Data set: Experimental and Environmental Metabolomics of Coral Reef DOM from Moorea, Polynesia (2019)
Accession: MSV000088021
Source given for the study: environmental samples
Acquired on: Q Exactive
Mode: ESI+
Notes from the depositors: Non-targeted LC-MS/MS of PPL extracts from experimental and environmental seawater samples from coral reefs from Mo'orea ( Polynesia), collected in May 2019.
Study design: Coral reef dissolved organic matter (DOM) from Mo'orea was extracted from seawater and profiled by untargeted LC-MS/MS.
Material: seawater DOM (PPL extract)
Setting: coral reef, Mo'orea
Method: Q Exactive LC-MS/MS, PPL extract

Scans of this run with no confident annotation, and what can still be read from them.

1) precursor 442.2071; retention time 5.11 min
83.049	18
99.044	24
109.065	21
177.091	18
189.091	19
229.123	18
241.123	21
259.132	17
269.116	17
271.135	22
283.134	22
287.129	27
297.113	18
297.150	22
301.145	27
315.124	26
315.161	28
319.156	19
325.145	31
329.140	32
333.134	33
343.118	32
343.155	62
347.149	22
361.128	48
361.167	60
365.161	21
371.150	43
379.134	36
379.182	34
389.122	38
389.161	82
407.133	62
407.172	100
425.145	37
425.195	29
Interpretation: Ion C21H32NO9+, likely [M+NH4]+ of C21H28O9; structure open.

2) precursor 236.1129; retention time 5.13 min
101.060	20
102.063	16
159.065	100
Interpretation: [M+NH4]+ of C9H14O6, probably triacetin, CC(=O)OCC(COC(C)=O)OC(C)=O.
Assigned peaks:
  101.060 C5H9O2+
  159.065 C7H11O4+ (loss of C2H7NO2)
Possible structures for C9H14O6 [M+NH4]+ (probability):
  triacetin, CC(=O)OCC(COC(C)=O)OC(C)=O, p=0.73
  1,1-diacetyloxypropan-2-yl acetate, CC(=O)OC(C)C(OC(C)=O)OC(C)=O, p=0.06
  something else, p=0.21

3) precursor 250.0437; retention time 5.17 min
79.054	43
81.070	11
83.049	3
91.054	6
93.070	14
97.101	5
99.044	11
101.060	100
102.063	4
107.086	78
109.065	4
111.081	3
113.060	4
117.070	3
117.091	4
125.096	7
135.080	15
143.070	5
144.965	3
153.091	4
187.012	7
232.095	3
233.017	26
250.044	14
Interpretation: Ion C9H17BrNO2+, likely [M+NH4]+ of C9H13BrO2; structure open.
Assigned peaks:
  79.054 C6H7+
  81.070 C6H9+
  91.054 C7H7+
  93.070 C7H9+
  97.101 C7H13+
  99.044 C5H7O2+
  101.060 C5H9O2+
  107.086 C8H11+
  113.060 C6H9O2+
  125.096 C8H13O+
  135.080 C9H11O+
  187.012 C8H12Br+ (loss of CH5NO2)
  233.017 C9H14BrO2+ (loss of NH3)
  250.044 precursor

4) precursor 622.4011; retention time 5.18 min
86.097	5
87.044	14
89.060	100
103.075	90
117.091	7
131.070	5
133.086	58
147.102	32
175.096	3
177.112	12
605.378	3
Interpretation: Tentatively COCCOCCOCCOCCOCCOCCOCCOCCOCCOCCOCCOCCOCCO (C27H56O14, [M+NH4]+). Class: Organooxygen compounds.
Assigned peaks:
  87.044 C4H7O2+
  89.060 C4H9O2+
  103.075 C5H11O2+
  117.091 C6H13O2+
  131.070 C6H11O3+
  133.086 C6H13O3+
  147.102 C7H15O3+
  177.112 C8H17O4+
Possible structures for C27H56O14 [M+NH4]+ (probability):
  COCCOCCOCCOCCOCCOCCOCCOCCOCCOCCOCCOCCOCCO, p=0.64
  something else, p=0.36

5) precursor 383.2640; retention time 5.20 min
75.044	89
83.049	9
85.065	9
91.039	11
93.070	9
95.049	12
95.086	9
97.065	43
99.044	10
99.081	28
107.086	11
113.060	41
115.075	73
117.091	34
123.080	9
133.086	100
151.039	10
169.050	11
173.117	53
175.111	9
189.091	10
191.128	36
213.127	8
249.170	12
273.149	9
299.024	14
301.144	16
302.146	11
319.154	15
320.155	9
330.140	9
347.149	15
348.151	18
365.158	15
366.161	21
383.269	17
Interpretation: Ion C18H39O8+, likely [M+H]+ of C18H38O8; structure open. Class: Organooxygen compounds.
Assigned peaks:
  75.044 C3H7O2+
  83.049 C5H7O+
  85.065 C5H9O+
  91.039 C3H7O3+
  93.070 C7H9+
  95.049 C6H7O+
  95.086 C7H11+
  97.065 C6H9O+
  99.044 C5H7O2+
  99.081 C6H11O+
  107.086 C8H11+
  113.060 C6H9O2+
  115.075 C6H11O2+
  117.091 C6H13O2+
  123.080 C8H11O+
  133.086 C6H13O3+
  151.039 C8H7O3+
  169.050 C8H9O4+
  173.117 C9H17O3+
  175.111 C12H15O+
  189.091 C12H13O2+
  191.128 C9H19O4+
  249.170 C12H25O5+

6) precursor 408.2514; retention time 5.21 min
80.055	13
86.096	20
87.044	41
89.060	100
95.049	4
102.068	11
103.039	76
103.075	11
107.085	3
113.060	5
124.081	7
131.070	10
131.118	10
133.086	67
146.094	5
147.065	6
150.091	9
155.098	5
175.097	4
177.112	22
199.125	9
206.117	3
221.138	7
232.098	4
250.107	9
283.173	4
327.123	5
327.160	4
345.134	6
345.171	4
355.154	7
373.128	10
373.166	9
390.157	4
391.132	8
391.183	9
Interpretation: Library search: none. No confident formula. By mass alone: 150.091 C9H12NO+, 147.065 C6H11O4+, 133.086 C6H13O3+, 131.118 C6H15N2O+, 131.070 C6H11O3+, 113.060 C6H9O2+, 103.075 C5H11O2+, 103.039 C4H7O3+, 89.060 C4H9O2+, 87.044 C4H7O2+, 86.096 C5H12N+. Possible markers: 133.086 (polyethylene glycol unit), 89.060 (polyethylene glycol unit), 86.096 (leucine or isoleucine immonium).

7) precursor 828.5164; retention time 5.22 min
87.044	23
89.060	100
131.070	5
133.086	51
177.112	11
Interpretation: [M+NH4]+ of C36H74O19, probably OCCOCCOCCOCCOCCOCCOCCOCCOCCOCCOCCOCCOCCOCCOCCOCCOCCOCCO. Class: Organooxygen compounds.
Assigned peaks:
  87.044 C4H7O2+
  89.060 C4H9O2+ (*CCOCCO)
  131.070 C6H11O3+
  133.086 C6H13O3+ (*CCOCCOCCO)
  177.112 C8H17O4+ (*CCOCCOCCOCCO)
Possible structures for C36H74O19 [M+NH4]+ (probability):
  OCCOCCOCCOCCOCCOCCOCCOCCOCCOCCOCCOCCOCCOCCOCCOCCOCCOCCO, p=0.70
  something else, p=0.30

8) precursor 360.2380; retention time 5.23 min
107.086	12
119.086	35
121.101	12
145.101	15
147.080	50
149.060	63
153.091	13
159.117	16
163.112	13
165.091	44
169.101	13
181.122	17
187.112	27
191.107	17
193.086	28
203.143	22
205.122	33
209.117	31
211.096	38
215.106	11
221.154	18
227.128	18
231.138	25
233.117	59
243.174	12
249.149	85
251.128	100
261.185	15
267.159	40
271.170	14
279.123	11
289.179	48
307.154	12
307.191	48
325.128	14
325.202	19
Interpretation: Ion C18H34NO6+, likely [M+NH4]+ of C18H30O6; structure open.
Assigned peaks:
  107.086 C8H11+
  119.086 C9H11+
  121.101 C9H13+
  145.101 C11H13+
  147.080 C10H11O+
  149.060 C9H9O2+
  153.091 C9H13O2+
  159.117 C12H15+
  163.112 C11H15O+
  165.091 C10H13O2+
  169.101 C13H13+
  181.122 C11H17O2+
  187.112 C13H15O+
  191.107 C12H15O2+
  193.086 C11H13O3+
  227.128 C12H19O4+
  231.138 C15H19O2+
  243.174 C17H23O+
  249.149 C15H21O3+
  261.185 C17H25O2+ (loss of CH9NO4)
  267.159 C15H23O4+ (loss of C3H11NO2)
  271.170 C18H23O2+ (loss of H11NO4)
  289.179 C18H25O3+ (loss of H9NO3)
  307.191 C18H27O4+ (loss of 2 H2O + NH3)
  325.202 C18H29O5+ (loss of H2O + NH3)

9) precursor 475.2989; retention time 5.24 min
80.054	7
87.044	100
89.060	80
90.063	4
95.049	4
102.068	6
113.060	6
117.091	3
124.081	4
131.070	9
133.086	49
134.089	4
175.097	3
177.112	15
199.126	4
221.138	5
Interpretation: Tentative composition C28H44O4P+. The call may need more than this one scan.

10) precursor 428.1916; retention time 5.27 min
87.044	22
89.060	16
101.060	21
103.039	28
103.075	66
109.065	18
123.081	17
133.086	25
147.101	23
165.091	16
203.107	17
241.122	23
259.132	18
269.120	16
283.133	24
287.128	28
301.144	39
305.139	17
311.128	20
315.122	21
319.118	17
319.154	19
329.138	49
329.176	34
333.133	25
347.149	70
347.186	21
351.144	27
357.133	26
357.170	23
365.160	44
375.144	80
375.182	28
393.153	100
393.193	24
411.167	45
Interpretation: Ion C20H30NO9+, likely [M+NH4]+ of C20H26O9; structure open.
Assigned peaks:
  87.044 C4H7O2+
  89.060 C4H9O2+
  101.060 C5H9O2+
  103.039 C4H7O3+
  103.075 C5H11O2+
  109.065 C7H9O+
  123.081 C8H11O+
  133.086 C6H13O3+
  147.101 C7H15O3+
  165.091 C10H13O2+
  203.107 C13H15O2+
  259.132 C16H19O3+
  283.133 C18H19O3+
  287.128 C17H19O4+
  301.144 C18H21O4+
  305.139 C17H21O5+
  311.128 C19H19O4+
  315.122 C18H19O5+
  319.118 C17H19O6+
  319.154 C18H23O5+
  329.138 C19H21O5+ (loss of CH9NO4)
  333.133 C18H21O6+ (loss of C2H9NO3)
  347.149 C19H23O6+ (loss of CH7NO3)
  351.144 C18H23O7+ (loss of C2H7NO2)
  357.133 C20H21O6+ (loss of H9NO3)
  365.160 C19H25O7+ (loss of CH5NO2)
  375.144 C20H23O7+ (loss of 2 H2O + NH3)

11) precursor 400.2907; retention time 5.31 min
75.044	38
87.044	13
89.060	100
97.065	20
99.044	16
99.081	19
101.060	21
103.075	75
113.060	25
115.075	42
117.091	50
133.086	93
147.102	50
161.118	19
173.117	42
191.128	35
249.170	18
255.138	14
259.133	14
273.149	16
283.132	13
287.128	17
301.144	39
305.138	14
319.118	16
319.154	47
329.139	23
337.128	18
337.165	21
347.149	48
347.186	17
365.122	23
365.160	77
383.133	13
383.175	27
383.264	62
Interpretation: Ion C18H42NO8+, likely [M+NH4]+ of C18H38O8; structure open. A better scan would help confirm this.
Assigned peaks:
  75.044 C3H7O2+
  87.044 C4H7O2+
  89.060 C4H9O2+
  97.065 C6H9O+
  99.044 C5H7O2+
  99.081 C6H11O+
  101.060 C5H9O2+
  103.075 C5H11O2+
  113.060 C6H9O2+
  115.075 C6H11O2+
  117.091 C6H13O2+
  133.086 C6H13O3+
  147.102 C7H15O3+
  161.118 C8H17O3+
  173.117 C9H17O3+
  191.128 C9H19O4+
  383.264 C18H39O8+ (loss of NH3)

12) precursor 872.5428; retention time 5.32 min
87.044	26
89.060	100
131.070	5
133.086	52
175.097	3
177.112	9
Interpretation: [M+NH4]+ of C38H78O20, probably OCCOCCOCCOCCOCCOCCOCCOCCOCCOCCOCCOCCOCCOCCOCCOCCOCCOCCOCCO. Class: Organooxygen compounds.
Assigned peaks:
  87.044 C4H7O2+
  89.060 C4H9O2+ (*CCOCCO)
  131.070 C6H11O3+
  133.086 C6H13O3+ (*CCOCCOCCO)
  177.112 C8H17O4+ (*CCOCCOCCOCCO)
Possible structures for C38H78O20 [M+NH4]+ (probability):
  OCCOCCOCCOCCOCCOCCOCCOCCOCCOCCOCCOCCOCCOCCOCCOCCOCCOCCOCCO, p=0.73
  something else, p=0.27

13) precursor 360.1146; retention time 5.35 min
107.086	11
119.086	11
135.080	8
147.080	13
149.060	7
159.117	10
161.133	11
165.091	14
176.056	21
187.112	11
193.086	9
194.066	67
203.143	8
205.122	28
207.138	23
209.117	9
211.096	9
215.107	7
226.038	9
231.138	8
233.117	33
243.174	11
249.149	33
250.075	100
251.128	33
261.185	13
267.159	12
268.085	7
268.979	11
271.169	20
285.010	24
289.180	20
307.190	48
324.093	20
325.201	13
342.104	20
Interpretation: Reads as calcium adduct ion (CaC14H26NO5S+).

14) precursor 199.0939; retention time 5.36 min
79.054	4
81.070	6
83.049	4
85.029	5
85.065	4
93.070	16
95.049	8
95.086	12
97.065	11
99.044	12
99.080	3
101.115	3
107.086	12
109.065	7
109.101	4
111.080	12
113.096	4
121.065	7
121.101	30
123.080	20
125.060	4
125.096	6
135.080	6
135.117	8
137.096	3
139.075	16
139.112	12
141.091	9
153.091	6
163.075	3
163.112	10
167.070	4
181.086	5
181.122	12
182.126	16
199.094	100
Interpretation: Tentative composition C8H16NaO4+.
Assigned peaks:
  79.054 C6H7+
  81.070 C6H9+
  83.049 C5H7O+
  85.029 C4H5O2+
  85.065 C5H9O+
  93.070 C7H9+
  95.049 C6H7O+
  95.086 C7H11+
  97.065 C6H9O+
  99.044 C5H7O2+
  99.080 C6H11O+
  107.086 C8H11+ (loss of H5NaO4)
  109.065 C7H9O+ (loss of CH7NaO3)
  111.080 C7H11O+ (loss of CH5NaO3)
  113.096 C7H13O+ (loss of CH3NaO3)
  121.065 C8H9O+ (loss of H7NaO3)
  123.080 C8H11O+ (loss of H5NaO3)
  125.060 C7H9O2+ (loss of CH7NaO2)
  125.096 C8H13O+ (loss of H3NaO3)
  139.075 C8H11O2+ (loss of H5NaO2)
  141.091 C8H13O2+ (loss of H3NaO2)
  199.094 precursor

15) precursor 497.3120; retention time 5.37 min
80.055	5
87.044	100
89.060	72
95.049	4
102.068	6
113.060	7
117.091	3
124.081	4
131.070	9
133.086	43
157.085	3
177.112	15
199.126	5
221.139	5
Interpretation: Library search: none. Formula candidates: C27H45O8+ (79% of fragment height). By mass alone: 133.086 C6H13O3+, 131.070 C6H11O3+, 113.060 C6H9O2+, 89.060 C4H9O2+, 87.044 C4H7O2+. Possible markers: 133.086 (polyethylene glycol unit), 89.060 (polyethylene glycol unit).

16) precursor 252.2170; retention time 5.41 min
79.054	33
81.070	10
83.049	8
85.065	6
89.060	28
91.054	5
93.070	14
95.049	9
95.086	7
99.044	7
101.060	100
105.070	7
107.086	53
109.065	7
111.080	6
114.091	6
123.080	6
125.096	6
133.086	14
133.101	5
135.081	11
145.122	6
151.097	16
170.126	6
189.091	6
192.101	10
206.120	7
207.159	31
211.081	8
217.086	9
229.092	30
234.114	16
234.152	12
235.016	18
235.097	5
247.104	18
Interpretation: Tentative composition C12H30NO4+.
Assigned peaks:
  79.054 C6H7+
  81.070 C6H9+
  83.049 C5H7O+
  85.065 C5H9O+
  89.060 C4H9O2+
  91.054 C7H7+
  93.070 C7H9+
  95.049 C6H7O+
  95.086 C7H11+
  99.044 C5H7O2+
  101.060 C5H9O2+
  105.070 C8H9+
  107.086 C8H11+
  109.065 C7H9O+
  111.080 C7H11O+
  123.080 C8H11O+
  125.096 C8H13O+
  133.086 C6H13O3+
  133.101 C10H13+
  151.097 C6H15O4+
  207.159 C10H23O4+ (loss of C2H7N)
